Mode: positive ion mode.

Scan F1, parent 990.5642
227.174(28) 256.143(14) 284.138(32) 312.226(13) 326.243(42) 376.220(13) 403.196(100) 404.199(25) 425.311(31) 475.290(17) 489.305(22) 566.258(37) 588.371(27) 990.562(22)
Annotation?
Tentative composition C51H76N9O11+. RT 3.1 min.
Peak formulas, by exact mass: m/z 227.174 C12H23N2O2+; m/z 256.143 C15H18N3O+; m/z 284.138 C16H18N3O2+; m/z 990.562 C51H76N9O11+ (precursor)

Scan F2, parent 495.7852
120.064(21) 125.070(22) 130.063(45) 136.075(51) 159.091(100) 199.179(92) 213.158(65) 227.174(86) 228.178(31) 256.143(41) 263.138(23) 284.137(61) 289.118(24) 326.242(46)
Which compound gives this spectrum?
By mass alone: 120.064 C4H10NO3+. No confident formula. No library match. RT 3.1 min.

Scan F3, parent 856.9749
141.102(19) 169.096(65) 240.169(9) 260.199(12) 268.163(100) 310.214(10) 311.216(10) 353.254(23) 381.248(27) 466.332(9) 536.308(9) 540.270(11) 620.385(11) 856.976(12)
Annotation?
By mass alone: 141.102 C7H13N2O+. No confident formula. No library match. RT 3.1 min.

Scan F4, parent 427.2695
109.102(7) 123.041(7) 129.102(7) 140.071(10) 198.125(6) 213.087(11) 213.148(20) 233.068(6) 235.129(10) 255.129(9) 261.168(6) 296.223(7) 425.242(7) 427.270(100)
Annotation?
By mass alone: 140.071 C7H10NO2+. No confident formula. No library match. RT 3.3 min.

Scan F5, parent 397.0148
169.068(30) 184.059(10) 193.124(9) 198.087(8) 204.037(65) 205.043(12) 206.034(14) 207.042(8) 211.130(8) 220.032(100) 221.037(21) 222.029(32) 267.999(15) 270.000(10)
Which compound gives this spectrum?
Ranked ion formulas (unconfirmed): C15H13N2O7S2+ (score 0.23, explains 79%). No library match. RT 3.4 min.

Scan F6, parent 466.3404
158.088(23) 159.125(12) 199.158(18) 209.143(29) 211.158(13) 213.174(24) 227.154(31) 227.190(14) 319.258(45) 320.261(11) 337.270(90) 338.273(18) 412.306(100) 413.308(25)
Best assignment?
Losses from the precursor: 3 H2O to 412.306. No confident formula. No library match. RT 3.5 min.

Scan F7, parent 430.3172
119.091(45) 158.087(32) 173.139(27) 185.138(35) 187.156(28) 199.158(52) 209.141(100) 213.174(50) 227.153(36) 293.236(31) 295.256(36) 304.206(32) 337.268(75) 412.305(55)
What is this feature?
Losses from the precursor: H2O to 412.305. No confident formula. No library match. RT 3.5 min.

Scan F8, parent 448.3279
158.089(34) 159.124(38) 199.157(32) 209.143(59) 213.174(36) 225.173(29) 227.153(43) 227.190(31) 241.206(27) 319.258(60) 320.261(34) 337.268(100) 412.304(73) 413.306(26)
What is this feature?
Losses from the precursor: 2 H2O to 412.304. No confident formula. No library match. RT 3.5 min.

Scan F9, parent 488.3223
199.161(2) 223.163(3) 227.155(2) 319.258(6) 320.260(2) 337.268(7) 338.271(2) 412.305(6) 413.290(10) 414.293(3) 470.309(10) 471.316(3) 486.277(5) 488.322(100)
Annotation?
Losses from the precursor: H2O to 470.309, C2H5NO2 to 413.290. No confident formula. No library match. RT 3.5 min.

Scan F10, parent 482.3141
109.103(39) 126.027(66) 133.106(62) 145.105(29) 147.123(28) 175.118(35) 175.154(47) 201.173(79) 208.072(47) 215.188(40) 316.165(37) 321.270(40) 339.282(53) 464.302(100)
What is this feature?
Losses from the precursor: H2O to 464.302. By mass alone: 147.123 C5H15N4O+. No confident formula. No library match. RT 3.6 min.

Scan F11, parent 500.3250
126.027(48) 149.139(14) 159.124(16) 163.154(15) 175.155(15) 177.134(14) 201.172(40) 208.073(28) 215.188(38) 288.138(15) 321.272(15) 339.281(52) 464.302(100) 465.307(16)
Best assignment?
Losses from the precursor: 2 H2O to 464.302. By mass alone: 163.154 C6H19N4O+, 149.139 C5H17N4O+. No confident formula. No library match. RT 3.6 min.

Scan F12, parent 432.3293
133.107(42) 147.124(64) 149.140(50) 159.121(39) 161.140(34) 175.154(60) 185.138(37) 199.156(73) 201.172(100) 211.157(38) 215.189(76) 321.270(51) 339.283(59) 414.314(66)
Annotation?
By mass alone: 161.140 C6H17N4O+, 149.140 C5H17N4O+, 147.124 C5H15N4O+. No confident formula. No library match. RT 3.6 min.

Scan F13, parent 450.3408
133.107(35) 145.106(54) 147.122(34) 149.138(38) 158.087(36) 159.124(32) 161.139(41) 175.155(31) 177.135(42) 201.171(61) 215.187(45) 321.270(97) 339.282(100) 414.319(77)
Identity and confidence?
Losses from the precursor: 2 H2O to 414.319. By mass alone: 161.139 C6H17N4O+, 149.138 C5H17N4O+, 147.122 C5H15N4O+. No confident formula. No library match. RT 3.6 min.

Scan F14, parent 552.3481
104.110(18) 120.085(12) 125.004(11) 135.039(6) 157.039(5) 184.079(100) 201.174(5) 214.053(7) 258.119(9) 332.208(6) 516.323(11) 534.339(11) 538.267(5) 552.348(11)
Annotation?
Losses from the precursor: H2O to 534.339, 2 H2O to 516.323. No confident formula. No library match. RT 3.6 min.

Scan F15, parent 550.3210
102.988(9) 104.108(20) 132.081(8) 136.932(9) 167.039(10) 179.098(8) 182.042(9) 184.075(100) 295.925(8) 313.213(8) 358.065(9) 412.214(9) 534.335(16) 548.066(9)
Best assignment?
No confident formula. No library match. RT 3.7 min.

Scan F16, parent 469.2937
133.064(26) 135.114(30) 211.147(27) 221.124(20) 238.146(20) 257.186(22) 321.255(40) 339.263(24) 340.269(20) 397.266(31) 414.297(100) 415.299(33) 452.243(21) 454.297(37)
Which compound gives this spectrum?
No confident formula. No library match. RT 4.2 min.

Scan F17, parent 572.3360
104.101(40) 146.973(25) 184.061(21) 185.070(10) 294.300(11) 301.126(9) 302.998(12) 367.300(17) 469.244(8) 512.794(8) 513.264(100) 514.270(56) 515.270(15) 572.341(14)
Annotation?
Losses from the precursor: C3H9N to 513.264. No confident formula. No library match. RT 7.1 min.

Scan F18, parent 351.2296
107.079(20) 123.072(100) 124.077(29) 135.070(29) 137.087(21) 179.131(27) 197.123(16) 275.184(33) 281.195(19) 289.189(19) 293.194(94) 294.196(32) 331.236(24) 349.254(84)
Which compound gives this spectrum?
No confident formula. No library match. RT 7.4 min.

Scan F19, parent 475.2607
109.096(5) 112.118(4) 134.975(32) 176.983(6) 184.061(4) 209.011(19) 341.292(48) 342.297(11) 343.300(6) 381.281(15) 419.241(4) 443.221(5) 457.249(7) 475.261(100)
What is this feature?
Losses from the precursor: H2O to 457.249. No confident formula. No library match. RT 7.5 min.

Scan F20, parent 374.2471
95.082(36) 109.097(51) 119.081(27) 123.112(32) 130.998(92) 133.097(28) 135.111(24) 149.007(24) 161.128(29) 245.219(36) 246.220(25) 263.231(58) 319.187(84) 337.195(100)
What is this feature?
By mass alone: 135.111 C5H15N2O2+. No confident formula. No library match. RT 7.7 min.

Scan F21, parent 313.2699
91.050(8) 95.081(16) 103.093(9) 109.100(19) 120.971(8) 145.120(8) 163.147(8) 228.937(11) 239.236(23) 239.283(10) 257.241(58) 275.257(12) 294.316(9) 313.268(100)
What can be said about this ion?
No confident formula. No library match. RT 8.0 min.

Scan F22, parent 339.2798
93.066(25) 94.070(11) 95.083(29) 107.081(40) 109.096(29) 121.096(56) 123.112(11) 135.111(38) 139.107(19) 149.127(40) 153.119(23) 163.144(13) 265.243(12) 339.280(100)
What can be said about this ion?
By mass alone: 149.127 C6H17N2O2+, 135.111 C5H15N2O2+. No confident formula. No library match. RT 8.3 min.

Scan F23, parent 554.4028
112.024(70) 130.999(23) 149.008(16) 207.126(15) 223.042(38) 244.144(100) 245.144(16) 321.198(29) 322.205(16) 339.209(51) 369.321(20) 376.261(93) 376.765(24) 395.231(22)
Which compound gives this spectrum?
No confident formula. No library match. RT 8.3 min.

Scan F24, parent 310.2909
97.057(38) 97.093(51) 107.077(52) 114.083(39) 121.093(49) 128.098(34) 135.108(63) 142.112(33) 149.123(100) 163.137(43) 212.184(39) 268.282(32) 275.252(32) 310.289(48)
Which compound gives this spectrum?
Losses from the precursor: H2O + NH3 to 275.252. No confident formula. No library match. RT 9.5 min.

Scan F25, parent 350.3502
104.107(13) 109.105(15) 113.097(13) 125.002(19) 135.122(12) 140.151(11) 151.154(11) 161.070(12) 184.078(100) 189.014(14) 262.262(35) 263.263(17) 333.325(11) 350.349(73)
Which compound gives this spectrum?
By mass alone: 104.107 C5H14NO+. No confident formula. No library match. RT 10.0 min.

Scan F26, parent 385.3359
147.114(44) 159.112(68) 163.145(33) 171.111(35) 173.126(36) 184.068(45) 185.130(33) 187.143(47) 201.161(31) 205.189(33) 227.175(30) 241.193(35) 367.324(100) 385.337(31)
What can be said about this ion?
Losses from the precursor: H2O to 367.324. No confident formula. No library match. RT 10.3 min.

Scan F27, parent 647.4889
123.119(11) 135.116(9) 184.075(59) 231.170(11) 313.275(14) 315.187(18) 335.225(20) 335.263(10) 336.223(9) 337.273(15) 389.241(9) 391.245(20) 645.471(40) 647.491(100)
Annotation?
By mass alone: 135.116 C10H15+. No confident formula. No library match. RT 12.1 min.

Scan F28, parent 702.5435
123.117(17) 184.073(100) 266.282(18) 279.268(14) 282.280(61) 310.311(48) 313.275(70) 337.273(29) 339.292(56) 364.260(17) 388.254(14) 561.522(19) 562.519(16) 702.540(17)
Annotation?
Tentative composition C39H77NO7P+. Class: Glycerophospholipids. RT 12.5 min.
Peak formulas, by exact mass: m/z 123.117 C9H15+; m/z 266.282 C18H36N+; m/z 279.268 C19H35O+; m/z 282.280 C18H36NO+; m/z 337.273 C21H37O3+; m/z 561.522 C37H69O3+; m/z 562.519 C36H68NO3+; m/z 702.540 C39H77NO7P+ (precursor)

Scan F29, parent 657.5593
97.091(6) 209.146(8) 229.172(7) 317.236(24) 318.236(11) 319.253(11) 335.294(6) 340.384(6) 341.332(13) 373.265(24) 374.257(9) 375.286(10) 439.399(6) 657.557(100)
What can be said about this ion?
No confident formula. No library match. RT 13.0 min.

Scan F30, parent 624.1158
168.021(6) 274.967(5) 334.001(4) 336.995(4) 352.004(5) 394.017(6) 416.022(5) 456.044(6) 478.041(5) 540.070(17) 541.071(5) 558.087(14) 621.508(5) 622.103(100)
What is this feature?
Ranked ion formulas (unconfirmed): C26H26NO17+ (score 0.28, explains 84%). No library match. RT 14.2 min.

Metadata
Sample origin: Homo sapiens
MS platform: maXis
Study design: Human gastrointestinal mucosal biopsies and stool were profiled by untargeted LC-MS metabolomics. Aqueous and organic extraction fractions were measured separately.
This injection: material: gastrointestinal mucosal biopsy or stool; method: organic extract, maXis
Dataset: Human dataset
Tags: Human, Gastrointestinal tract
Accession: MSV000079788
